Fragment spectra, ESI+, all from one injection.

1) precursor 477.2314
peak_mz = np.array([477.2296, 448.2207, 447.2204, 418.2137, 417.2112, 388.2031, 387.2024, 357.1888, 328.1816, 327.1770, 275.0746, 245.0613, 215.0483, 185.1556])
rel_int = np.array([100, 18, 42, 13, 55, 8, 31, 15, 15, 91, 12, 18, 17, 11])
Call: Tentative composition C20H38NaO11+. Eluted at 429 s.
Annotated peaks: 477.2296 C20H38NaO11+ (precursor); 447.2204 C19H36NaO10+ loss of CH2O; 387.2024 C19H31O8+ loss of CH7NaO3; 327.1770 C15H28NaO6+; 275.0746 C9H16NaO8+

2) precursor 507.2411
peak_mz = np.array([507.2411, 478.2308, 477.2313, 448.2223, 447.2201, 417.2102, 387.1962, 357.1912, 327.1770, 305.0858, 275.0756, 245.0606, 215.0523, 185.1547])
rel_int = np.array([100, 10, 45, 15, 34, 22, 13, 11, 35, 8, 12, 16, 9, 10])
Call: Precursor loses CH2O to 477.2313, C2H4O2 to 447.2201, C6H12O6 to 327.1770. Eluted at 433 s.

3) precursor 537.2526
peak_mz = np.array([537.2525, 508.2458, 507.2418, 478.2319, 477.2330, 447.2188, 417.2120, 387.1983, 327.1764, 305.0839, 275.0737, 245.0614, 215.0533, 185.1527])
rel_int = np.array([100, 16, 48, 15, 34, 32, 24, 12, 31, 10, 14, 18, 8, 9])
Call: Tentative composition C22H42NaO13+. Eluted at 435 s.
Annotated peaks: 537.2525 C22H42NaO13+ (precursor); 507.2418 C21H40NaO12+ loss of CH2O; 447.2188 C19H36NaO10+ loss of C3H6O3; 387.1983 C17H32NaO8+; 327.1764 C15H28NaO6+; 305.0839 C10H18NaO9+; 275.0737 C9H16NaO8+; 215.0533 C7H12NaO6+; 185.1527 C11H21O2+

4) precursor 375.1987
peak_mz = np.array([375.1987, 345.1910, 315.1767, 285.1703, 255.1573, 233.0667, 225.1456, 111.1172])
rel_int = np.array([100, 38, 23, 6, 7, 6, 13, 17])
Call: Likely formula C16H32O8 ([M+Na]+, ion C16H32NaO8+). Eluted at 436 s.
Annotated peaks: 375.1987 C16H32NaO8+ (precursor); 315.1767 C14H28NaO6+ loss of C2H4O2; 285.1703 C15H25O5+ loss of CH7NaO3; 255.1573 C12H24NaO4+; 225.1456 C11H22NaO3+; 111.1172 C8H15+

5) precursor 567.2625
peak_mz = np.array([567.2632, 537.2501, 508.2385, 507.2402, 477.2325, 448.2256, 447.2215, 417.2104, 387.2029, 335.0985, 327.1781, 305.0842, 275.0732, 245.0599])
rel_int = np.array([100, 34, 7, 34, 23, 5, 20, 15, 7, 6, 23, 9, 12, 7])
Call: Precursor loses CH2O to 537.2501, C2H4O2 to 507.2402. Eluted at 437 s.

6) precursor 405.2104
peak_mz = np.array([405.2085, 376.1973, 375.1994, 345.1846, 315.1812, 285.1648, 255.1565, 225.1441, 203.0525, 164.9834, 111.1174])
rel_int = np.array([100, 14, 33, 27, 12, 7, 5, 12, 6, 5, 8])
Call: Precursor loses CH2O to 375.1994. Low-mass fragments fit 111.1174 C8H15+. Eluted at 437 s.

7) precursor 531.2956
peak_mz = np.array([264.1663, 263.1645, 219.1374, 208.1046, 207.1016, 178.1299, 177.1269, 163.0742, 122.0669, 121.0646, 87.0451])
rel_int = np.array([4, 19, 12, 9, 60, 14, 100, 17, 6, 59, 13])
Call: [M+H]+ of C30H42O8, probably Cc1cc(CCC(=O)OCCOCCOCCOC(=O)CCc2cc(C)c(O)c(C(C)(C)C)c2)ccc1O. Class: Benzene and substituted derivatives. Eluted at 469 s.
Annotated peaks: 263.1645 C16H23O3+ from *CCOC(=O)CCc1cc(C)c(O)c(C(C)(C)C)c1; 219.1374 C14H19O2+ from *C(=O)CCc1cc(C)c(O)c(C(C)(C)C)c1; 207.1016 C12H15O3+ from *CCOC(=O)CCc1ccc(O)c(C)c1; 177.1269 C12H17O+ from *Cc1cc(C)c(O)c(C(C)(C)C)c1; 121.0646 C8H9O+ from *Cc1ccc(O)c(C)c1
Chance of each structure for C30H42O8 [M+H]+: Cc1cc(CCC(=O)OCCOCCOCCOC(=O)CCc2cc(C)c(O)c(C(C)(C)C)c2)ccc1O, p=0.70; something else, p=0.30

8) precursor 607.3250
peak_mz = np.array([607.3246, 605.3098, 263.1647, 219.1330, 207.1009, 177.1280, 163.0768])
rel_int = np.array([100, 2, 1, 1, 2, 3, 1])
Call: Likely formula C34H48O8 ([M+Na]+, ion C34H48NaO8+). Eluted at 473 s.
Annotated peaks: 607.3246 C34H48NaO8+ (precursor); 263.1647 C16H23O3+; 207.1009 C12H15O3+; 177.1280 C12H17O+

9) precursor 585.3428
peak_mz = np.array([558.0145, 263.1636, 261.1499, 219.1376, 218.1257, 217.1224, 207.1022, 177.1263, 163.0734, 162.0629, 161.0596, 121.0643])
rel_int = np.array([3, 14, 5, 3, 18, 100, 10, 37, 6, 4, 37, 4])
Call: Tentative composition C34H49O8+. Eluted at 474 s.
Annotated peaks: 263.1636 C16H23O3+; 261.1499 C16H21O3+; 217.1224 C14H17O2+; 207.1022 C12H15O3+; 177.1263 C12H17O+; 161.0596 C10H9O2+
Chance of each structure for C34H48O8 [M+H]+: Cc1cc(C=CC(=O)OCCOCCOCCOC(=O)CCc2cc(C)c(O)c(C(C)(C)C)c2)cc(C(C)(C)C)c1O (in silico), p=0.19; something else, p=0.81

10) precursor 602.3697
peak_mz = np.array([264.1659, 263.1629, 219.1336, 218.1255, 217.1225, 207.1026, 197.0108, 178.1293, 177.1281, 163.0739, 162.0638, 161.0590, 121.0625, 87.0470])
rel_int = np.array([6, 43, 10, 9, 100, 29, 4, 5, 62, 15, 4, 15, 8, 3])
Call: Tentatively Cc1cc(CCC(=O)OCCOCCOCCOC(=O)CCc2cc(C)c3c(c2)C(C)(C)C3O)cc(C(C)(C)C)c1O or a related isomer (C34H48O8, [M+NH4]+). Eluted at 474 s.
Annotated peaks: 263.1629 C16H23O3+; 217.1225 C14H17O2+; 207.1026 C12H15O3+; 177.1281 C12H17O+; 161.0590 C10H9O2+

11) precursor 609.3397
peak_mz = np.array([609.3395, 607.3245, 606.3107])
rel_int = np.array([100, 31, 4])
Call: Tentative composition C34H50NaO8+. Another ion of the same compound would help confirm this. Eluted at 475 s.

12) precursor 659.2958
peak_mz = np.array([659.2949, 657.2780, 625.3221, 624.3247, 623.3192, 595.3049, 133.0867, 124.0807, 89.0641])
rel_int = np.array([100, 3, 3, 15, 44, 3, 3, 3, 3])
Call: Precursor loses HCl to 623.3192. Low-mass fragments fit 133.0867 C6H13O3+. Eluted at 489 s.

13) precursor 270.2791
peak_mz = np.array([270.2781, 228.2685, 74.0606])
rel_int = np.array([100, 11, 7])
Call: Composition C17H36NO+; not identified further. Eluted at 517 s.
Annotated peaks: 270.2781 C17H36NO+ (precursor); 228.2685 C15H34N+ loss of C2H2O; 74.0606 C3H8NO+
Chance of each structure for C17H35NO [M+H]+: Capsi-amide, CC(=O)NCCCCCCCCCCCCC(C)C, p=0.13; N-methyl-N-tetradecylacetamide, CCCCCCCCCCCCCCN(C)C(C)=O, p=0.07; something else, p=0.80

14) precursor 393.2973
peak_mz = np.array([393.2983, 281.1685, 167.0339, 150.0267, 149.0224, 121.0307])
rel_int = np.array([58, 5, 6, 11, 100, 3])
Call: Likely formula C22H42O4 ([M+Na]+, ion C22H42NaO4+). Eluted at 569 s.

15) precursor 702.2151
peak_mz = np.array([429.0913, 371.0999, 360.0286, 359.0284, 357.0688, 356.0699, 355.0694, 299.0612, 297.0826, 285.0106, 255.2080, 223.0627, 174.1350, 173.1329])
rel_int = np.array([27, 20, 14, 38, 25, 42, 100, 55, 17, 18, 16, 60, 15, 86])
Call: Low-mass fragments fit 173.1329 C13H17+. Eluted at 587 s.

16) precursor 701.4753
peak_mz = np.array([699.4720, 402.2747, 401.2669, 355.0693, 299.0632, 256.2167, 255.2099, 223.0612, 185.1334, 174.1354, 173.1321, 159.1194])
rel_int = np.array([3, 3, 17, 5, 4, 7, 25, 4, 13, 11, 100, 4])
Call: Likely formula C45H64O6 ([M+H]+, ion C45H65O6+). Eluted at 588 s.
Annotated peaks: 401.2669 C25H37O4+; 255.2099 C19H27+; 223.0612 C11H11O5+; 185.1334 C14H17+; 173.1321 C13H17+
Chance of each structure for C45H64O6 [M+H]+: CC(C)c1ccc2c(c1)CCC1C(C)(C(=O)OCC(CO)(CO)COC(=O)C3(C)CCCC4(C)c5ccc(C(C)C)cc5CCC34)CCCC21C, p=0.49; CC(C)c1ccc2c(c1)CCC1CC(C)(C(=O)OCC(CO)(CO)COC(=O)C3(C)CCC4(C)c5ccc(C(C)C)cc5CCC4C3)CCC21C, p=0.08; CC(C)c1ccc2c(c1)CCC1C(C)C(C(=O)OCC(CO)(CO)COC(=O)C3(C)CCCC4(C)c5ccc(C(C)C)cc5CCC34)CCC21C, p=0.04; something else, p=0.39

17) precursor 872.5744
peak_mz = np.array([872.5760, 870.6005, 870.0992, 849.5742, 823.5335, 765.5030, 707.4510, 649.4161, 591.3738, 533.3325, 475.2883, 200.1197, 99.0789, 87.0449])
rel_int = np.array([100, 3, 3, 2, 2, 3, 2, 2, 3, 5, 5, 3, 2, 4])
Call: Low-mass fragments fit 87.0449 C4H7O2+. Eluted at 603 s.

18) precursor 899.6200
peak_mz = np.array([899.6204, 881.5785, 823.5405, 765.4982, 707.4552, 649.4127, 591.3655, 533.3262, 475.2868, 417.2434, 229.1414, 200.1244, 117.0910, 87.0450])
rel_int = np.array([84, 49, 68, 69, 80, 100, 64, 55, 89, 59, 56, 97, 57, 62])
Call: Low-mass fragments fit 87.0450 C4H7O2+. Eluted at 615 s.

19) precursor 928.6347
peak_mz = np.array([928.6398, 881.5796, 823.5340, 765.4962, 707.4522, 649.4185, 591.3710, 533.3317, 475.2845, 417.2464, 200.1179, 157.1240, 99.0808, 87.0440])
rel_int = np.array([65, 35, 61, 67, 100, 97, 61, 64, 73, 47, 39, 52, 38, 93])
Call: Low-mass fragments fit 99.0808 C6H11O+, 87.0440 C4H7O2+. Eluted at 626 s.

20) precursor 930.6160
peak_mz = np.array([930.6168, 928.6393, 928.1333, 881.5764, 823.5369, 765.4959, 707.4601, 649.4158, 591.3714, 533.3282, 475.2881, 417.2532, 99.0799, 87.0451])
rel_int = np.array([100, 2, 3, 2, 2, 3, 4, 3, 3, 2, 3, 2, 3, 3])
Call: Unassigned. Eluted at 629 s.

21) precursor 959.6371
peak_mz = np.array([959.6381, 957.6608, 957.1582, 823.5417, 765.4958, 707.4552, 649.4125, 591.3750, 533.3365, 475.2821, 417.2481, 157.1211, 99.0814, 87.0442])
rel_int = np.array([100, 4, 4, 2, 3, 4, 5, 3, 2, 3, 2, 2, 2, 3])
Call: Low-mass fragments fit 87.0442 C4H7O2+. Eluted at 638 s.

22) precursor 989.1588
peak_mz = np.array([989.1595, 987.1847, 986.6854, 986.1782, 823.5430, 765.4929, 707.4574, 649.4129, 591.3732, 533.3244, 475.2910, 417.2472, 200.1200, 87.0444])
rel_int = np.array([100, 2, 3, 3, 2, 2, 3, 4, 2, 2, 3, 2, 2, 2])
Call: Low-mass fragments fit 87.0444 C4H7O2+. Eluted at 650 s.

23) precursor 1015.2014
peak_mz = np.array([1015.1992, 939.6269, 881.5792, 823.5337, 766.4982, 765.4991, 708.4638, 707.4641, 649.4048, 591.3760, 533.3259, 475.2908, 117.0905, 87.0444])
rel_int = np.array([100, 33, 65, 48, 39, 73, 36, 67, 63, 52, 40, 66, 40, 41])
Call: Low-mass fragments fit 87.0444 C4H7O2+. Eluted at 659 s.

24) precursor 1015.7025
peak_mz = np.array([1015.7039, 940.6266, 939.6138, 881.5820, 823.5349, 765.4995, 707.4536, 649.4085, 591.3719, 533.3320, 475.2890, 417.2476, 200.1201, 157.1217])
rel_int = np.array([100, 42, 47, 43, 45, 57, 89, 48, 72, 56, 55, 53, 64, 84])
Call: Unassigned. Eluted at 661 s.

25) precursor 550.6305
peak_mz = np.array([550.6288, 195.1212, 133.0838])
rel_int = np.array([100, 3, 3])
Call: Tentative composition C38H80N+. A better scan would help confirm this. Eluted at 667 s.

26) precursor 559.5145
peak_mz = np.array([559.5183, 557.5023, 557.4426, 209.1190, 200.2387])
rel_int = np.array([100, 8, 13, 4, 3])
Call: Composition C34H68N2NaO2+; not identified further. Another ion of the same compound would help confirm this. Eluted at 668 s.

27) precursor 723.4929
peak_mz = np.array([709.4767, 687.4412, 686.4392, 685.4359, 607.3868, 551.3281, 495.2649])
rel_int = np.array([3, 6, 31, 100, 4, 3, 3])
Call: Tentative composition C39H73NaO8P+. Another ion of the same compound would help confirm this. Much of the strong signal is not assigned to this ion. Eluted at 680 s.

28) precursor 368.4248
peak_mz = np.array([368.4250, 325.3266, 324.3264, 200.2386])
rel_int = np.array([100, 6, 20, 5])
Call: Tentative composition C25H54N+. Eluted at 712 s.

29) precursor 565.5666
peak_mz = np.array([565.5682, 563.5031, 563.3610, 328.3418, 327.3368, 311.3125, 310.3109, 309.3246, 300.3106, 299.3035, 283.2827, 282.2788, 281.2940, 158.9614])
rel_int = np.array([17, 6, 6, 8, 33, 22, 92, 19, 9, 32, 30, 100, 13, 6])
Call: Tentative composition C36H73N2O2+. This spectrum alone may not be enough to confirm it. Eluted at 764 s.
Annotated peaks: 565.5682 C36H73N2O2+ (precursor); 327.3368 C20H43N2O+; 310.3109 C20H40NO+; 309.3246 C20H41N2+; 282.2788 C18H36NO+; 281.2940 C18H37N2+
Chance of each structure for C36H72N2O2 [M+H]+: N-[2-(hexadecanoylamino)ethyl]octadecanamide, CCCCCCCCCCCCCCCCCC(=O)NCCNC(=O)CCCCCCCCCCCCCCC, p=0.11; CCCCCCCCCCCCCCCC(=O)NCCN(CC)C(=O)CCCCCCCCCCCCCCC (in silico), p=0.05; something else, p=0.84

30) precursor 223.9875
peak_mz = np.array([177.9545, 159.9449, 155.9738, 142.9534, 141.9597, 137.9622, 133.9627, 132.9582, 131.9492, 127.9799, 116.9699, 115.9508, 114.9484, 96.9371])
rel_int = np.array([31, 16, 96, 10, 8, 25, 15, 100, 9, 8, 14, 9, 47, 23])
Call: Reads as inorganic or metal-containing ion. Eluted at 791 s.

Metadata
MS platform: maXis
Method: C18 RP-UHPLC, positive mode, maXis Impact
Run type: blank
Data set: GFOP - Food - Plate8 normalLQ
Accession: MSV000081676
